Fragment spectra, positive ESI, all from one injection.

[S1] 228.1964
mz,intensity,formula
55.0547,18,C4H7+
67.0546,20,C5H7+
69.0702,19,C5H9+
71.0497,7,C4H7O+
81.0700,31,C6H9+
83.0857,41,C6H11+
90.9767,100,
93.0700,14,C7H9+
95.0855,58,C7H11+
96.0888,6,
97.0647,6,C6H9O+
97.1012,16,C7H13+
100.1119,15,C6H14N+
107.0854,5,C8H11+
109.1012,49,C8H13+
111.0808,5,C7H11O+
119.0855,17,C9H11+
121.1014,6,C9H13+
123.1169,5,C9H15+
133.1013,20,C10H13+
135.1170,7,C10H15+
137.0965,5,
147.1172,8,C11H15+
149.1325,5,C11H17+
151.1487,7,C11H19+
155.0578,6,
158.9645,5,
163.0029,6,
163.9404,14,
170.0810,28,
175.1483,38,C13H19+
176.1515,6,
181.9507,6,
193.1586,19,C13H21O+
209.1532,5,
212.0654,13,
Annotation: Ion formula C13H26NO2+; adduct and structure open. It comes off at 185 s.

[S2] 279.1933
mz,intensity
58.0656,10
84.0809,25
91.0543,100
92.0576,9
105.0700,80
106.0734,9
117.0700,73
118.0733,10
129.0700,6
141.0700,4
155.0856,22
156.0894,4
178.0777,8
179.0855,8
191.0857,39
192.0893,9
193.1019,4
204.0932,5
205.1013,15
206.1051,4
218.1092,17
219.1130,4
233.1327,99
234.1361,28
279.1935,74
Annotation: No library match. No confident formula. Small ions: 84.0809 C5H10N+, 58.0656 C3H8N+. It comes off at 173 s.

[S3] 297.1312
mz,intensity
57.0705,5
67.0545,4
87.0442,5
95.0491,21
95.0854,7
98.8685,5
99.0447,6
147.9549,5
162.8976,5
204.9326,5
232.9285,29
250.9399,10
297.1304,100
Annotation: Tentative composition C15H21O6+. A better scan would help confirm this. It comes off at 185 s.

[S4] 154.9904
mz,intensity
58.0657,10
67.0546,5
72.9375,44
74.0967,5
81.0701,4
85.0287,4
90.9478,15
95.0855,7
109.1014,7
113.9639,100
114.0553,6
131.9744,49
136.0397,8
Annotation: Reads as inorganic or metal-containing ion. It comes off at 180 s.

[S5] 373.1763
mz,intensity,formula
282.0756,14,
300.0864,100,C16H14NO5+
301.0898,17,
328.1181,13,C18H18NO5+
329.1219,4,
Annotation: Tentative composition C20H25N2O5+. This ion alone may not settle the call. It comes off at 178 s.

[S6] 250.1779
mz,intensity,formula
51.0351,4,
57.0340,6,C3H5O+
59.0497,75,C3H7O+
80.9480,8,
107.0864,6,C8H11+
115.0754,10,C6H11O2+
117.0915,10,C6H13O2+
149.0600,19,C9H9O2+
173.0964,6,C12H13O+
205.1218,10,C13H17O2+
233.1165,10,
250.1776,100,precursor
Annotation: Tentative composition C15H24NO2+. A better scan would help confirm this. It comes off at 185 s.

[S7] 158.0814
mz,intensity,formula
55.9350,34,
72.9375,5,
73.0288,100,C3H5O2+
74.9312,5,
86.0602,24,C4H8NO+
87.0443,71,C4H7O2+
88.9687,9,
90.9479,6,
90.9767,11,
97.0078,8,
97.0651,7,C6H9O+
102.0916,10,C5H12NO+
106.9923,9,
107.9506,6,
112.0757,7,C6H10NO+
125.0027,27,
125.9613,10,
128.9509,36,
135.9457,19,
146.9615,29,
153.9563,14,
158.0815,65,precursor
Annotation: Tentative composition C7H12NO3+. It comes off at 178 s.

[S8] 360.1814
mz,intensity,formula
58.9183,5,
105.0336,42,C7H5O+
129.0186,75,C5H5O4+
163.0756,100,C10H11O2+
177.0886,48,
185.0811,45,C9H13O4+
207.0995,10,
314.1009,9,
332.1114,8,
Annotation: Likely formula C20H22O5 ([M+NH4]+, ion C20H26NO5+). Likely class: Benzene and substituted derivatives. It comes off at 178 s.
Candidates for C20H22O5 [M+NH4]+, with the chance of each: Di(propylene glycol) dibenzoate, CC(COCC(C)OC(=O)c1ccccc1)OC(=O)c1ccccc1 0.30 | 2-(2-benzoyloxypropoxy)propyl benzoate, CC(COC(=O)c1ccccc1)OCC(C)OC(=O)c1ccccc1 0.14 | 3-(3-benzoyloxypropoxy)propyl benzoate, O=C(OCCCOCCCOC(=O)c1ccccc1)c1ccccc1 0.08 | 2-(1-benzoyloxypropan-2-yloxy)propyl benzoate, CC(COC(=O)c1ccccc1)OC(C)COC(=O)c1ccccc1 0.07 | not listed 0.41

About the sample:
Species: Homo sapiens
Instrument: Q Exactive
Study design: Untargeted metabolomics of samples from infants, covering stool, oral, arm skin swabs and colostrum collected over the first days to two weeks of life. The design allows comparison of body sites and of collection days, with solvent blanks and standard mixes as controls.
Run details: run type: standard; method: C18 reverse phase, positive ESI, Q Exactive; extract: ethanol-water (9:1)
Keywords: SEED, untargeted metabolomics, fecal
MassIVE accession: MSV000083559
